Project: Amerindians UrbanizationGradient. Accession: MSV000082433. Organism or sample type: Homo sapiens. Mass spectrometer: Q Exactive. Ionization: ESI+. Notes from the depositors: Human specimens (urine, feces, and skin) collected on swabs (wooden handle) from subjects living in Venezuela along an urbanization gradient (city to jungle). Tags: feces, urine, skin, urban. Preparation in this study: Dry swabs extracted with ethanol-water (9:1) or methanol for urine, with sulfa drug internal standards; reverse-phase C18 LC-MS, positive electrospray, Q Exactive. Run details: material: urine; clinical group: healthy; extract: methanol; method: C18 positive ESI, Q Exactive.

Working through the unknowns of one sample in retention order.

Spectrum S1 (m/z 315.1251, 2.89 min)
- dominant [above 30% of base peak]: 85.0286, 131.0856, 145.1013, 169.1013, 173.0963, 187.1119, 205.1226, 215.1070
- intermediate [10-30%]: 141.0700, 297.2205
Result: By mass alone: 169.1013 C13H13+, 145.1013 C11H13+, 141.0700 C11H9+, 131.0856 C10H11+, 85.0286 C4H5O2+. Candidate ion formulas, none certain: C15H23O5S+ (95% of fragment height); C17H20N2O2P+ (95% of fragment height). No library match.

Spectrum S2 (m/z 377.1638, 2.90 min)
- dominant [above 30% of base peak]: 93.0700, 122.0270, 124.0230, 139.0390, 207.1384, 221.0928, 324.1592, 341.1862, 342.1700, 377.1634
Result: Mass differences fit HCl to 341.1862. By mass alone: 93.0700 C7H9+. No confident formula. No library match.

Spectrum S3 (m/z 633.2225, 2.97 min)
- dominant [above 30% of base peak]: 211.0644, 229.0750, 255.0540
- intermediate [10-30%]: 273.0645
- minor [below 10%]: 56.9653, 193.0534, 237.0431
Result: Candidate ion formulas, none certain: C28H43O12P2+ (95% of fragment height). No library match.

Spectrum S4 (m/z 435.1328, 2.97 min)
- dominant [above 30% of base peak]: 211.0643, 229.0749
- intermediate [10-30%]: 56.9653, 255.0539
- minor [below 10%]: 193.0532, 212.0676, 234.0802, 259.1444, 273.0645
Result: Candidate ion formulas, none certain: C19H23N4O6S+ (93% of fragment height). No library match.

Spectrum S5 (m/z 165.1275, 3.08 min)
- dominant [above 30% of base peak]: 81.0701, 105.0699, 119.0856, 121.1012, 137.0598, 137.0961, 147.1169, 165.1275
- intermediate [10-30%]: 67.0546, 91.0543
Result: Composition C11H17O+; not identified further. Confidence 1.00.
Peak assignments: 165.1275 precursor; 147.1169 C11H15+ loss of H2O; 137.0961 C9H13O+ loss of C2H4; 121.1012 C9H13+ loss of C2H4O; 119.0856 C9H11+ loss of C2H6O; 105.0699 C8H9+ loss of C3H8O; 91.0543 C7H7+ loss of C4H10O; 81.0701 C6H9+ loss of C5H8O; 67.0546 C5H7+ loss of C6H10O

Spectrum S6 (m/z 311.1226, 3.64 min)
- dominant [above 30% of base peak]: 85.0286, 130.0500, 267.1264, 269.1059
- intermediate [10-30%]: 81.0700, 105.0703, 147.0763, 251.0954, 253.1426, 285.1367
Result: By mass alone: 147.0763 C5H11N2O3+, 130.0500 C5H8NO3+, 105.0703 C8H9+, 85.0286 C4H5O2+, 81.0700 C6H9+. No confident formula. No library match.

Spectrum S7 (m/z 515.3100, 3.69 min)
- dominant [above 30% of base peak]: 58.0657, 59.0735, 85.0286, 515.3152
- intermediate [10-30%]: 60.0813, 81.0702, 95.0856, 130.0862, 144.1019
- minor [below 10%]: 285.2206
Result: By mass alone: 95.0856 C7H11+, 85.0286 C4H5O2+, 81.0702 C6H9+, 60.0813 C3H10N+, 58.0657 C3H8N+. Possible markers: 85.0286 (the acylcarnitine marker). Candidate ion formulas, none certain: C29H43N2O6+ (100% of fragment height). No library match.

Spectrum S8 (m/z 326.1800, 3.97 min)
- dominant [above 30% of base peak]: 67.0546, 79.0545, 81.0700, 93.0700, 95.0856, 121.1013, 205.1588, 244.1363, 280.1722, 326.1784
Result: Ion formula probably C17H28NO3S+. Confidence 0.79.
Peak assignments: 326.1784 precursor; 280.1722 C16H26NOS+ loss of CH2O2; 244.1363 C12H22NO2S+ loss of C5H6O; 205.1588 C14H21O+; 121.1013 C9H13+; 95.0856 C7H11+; 93.0700 C7H9+; 81.0700 C6H9+; 79.0545 C6H7+; 67.0546 C5H7+

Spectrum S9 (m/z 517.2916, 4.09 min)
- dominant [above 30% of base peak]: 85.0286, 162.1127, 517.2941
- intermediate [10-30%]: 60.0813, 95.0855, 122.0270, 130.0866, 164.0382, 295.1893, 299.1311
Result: Ion formula probably C25H45N2O7S+. Confidence 0.69.
Peak assignments: 517.2941 precursor; 299.1311 C15H23O4S+; 295.1893 C17H27O4+; 164.0382 C5H10NO3S+; 162.1127 C7H16NO3+; 130.0866 C6H12NO2+; 122.0270 C3H8NO2S+; 95.0855 C7H11+; 85.0286 C4H5O2+; 60.0813 C3H10N+

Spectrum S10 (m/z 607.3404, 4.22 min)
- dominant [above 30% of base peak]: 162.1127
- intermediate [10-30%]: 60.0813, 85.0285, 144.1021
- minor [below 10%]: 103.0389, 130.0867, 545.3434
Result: By mass alone: 103.0389 C4H7O3+, 85.0285 C4H5O2+, 60.0813 C3H10N+. Candidate ion formulas, none certain: C32H51N2O7S+ (100% of fragment height). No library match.

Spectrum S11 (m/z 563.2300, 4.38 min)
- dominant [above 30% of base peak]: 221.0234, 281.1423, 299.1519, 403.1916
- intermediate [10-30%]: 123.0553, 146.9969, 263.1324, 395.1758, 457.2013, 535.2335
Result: Mass differences fit CO to 535.2335. No confident formula. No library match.

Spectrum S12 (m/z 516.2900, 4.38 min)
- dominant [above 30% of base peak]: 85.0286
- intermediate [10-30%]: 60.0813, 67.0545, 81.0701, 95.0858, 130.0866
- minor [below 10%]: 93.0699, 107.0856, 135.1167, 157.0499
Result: By mass alone: 135.1167 C10H15+, 130.0866 C6H12NO2+, 107.0856 C8H11+, 95.0858 C7H11+, 93.0699 C7H9+, 85.0286 C4H5O2+, 81.0701 C6H9+, 67.0545 C5H7+, 60.0813 C3H10N+. Possible markers: 85.0286 (the acylcarnitine marker). No confident formula. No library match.

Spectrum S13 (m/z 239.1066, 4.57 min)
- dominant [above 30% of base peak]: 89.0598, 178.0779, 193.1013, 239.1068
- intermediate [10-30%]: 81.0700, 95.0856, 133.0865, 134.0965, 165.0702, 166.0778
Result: Ion C16H15O2+, likely [M+H]+ of C16H14O2; structure open. Confidence 0.76.
Candidates, with the chance of each: 13% Cicloprofen, CC(C(=O)O)c1ccc2c(c1)Cc1ccccc1-2 as [M+H]+; 5% 2-[4-[hydroxy(phenyl)methyl]phenyl]propanoic acid, CC(C(=O)O)c1ccc(C(O)c2ccccc2)cc1 as [M+H-H2O]+; 82% not listed
Peak assignments: 239.1068 precursor; 193.1013 C15H13+ loss of CH2O2; 178.0779 C14H10+•; 166.0778 C13H10+•; 165.0702 C13H9+ loss of C3H6O2; 81.0700 C6H9+

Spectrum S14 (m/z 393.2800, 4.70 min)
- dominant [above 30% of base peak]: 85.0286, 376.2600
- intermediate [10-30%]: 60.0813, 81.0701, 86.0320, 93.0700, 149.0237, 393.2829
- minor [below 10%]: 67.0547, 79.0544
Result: By mass alone: 93.0700 C7H9+, 85.0286 C4H5O2+, 81.0701 C6H9+, 79.0544 C6H7+, 67.0547 C5H7+, 60.0813 C3H10N+. Possible markers: 85.0286 (the acylcarnitine marker). No confident formula. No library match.

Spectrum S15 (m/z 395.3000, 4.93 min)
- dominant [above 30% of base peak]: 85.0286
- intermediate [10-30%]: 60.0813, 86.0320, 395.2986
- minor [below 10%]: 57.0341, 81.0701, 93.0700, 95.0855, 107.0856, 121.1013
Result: By mass alone: 121.1013 C9H13+, 107.0856 C8H11+, 95.0855 C7H11+, 93.0700 C7H9+, 85.0286 C4H5O2+, 81.0701 C6H9+, 60.0813 C3H10N+, 57.0341 C3H5O+. Possible markers: 85.0286 (the acylcarnitine marker). No confident formula. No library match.

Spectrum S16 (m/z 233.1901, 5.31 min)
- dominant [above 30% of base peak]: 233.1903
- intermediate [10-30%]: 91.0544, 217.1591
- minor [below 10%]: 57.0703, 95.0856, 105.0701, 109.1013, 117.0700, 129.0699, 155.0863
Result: Ion C16H25O+, likely [M+H]+ of C16H24O; structure open. Confidence 0.71.
Candidates for C16H24O [M+H]+, with the chance of each: 53% p-Octylacetophenone, CCCCCCCCc1ccc(C(C)=O)cc1; 47% not listed
Peak assignments: 233.1903 precursor; 217.1591 C15H21O+ loss of CH4; 117.0700 C9H9+; 109.1013 C8H13+; 105.0701 C8H9+; 95.0856 C7H11+; 91.0544 C7H7+; 57.0703 C4H9+

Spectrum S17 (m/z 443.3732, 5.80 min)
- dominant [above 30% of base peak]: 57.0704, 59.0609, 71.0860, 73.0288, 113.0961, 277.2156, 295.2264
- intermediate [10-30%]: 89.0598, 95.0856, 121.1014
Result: By mass alone: 121.1014 C9H13+, 95.0856 C7H11+, 89.0598 C4H9O2+, 73.0288 C3H5O2+, 71.0860 C5H11+, 59.0609 C2H7N2+, 57.0704 C4H9+. Possible markers: 89.0598 (polyethylene glycol unit). No confident formula. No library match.
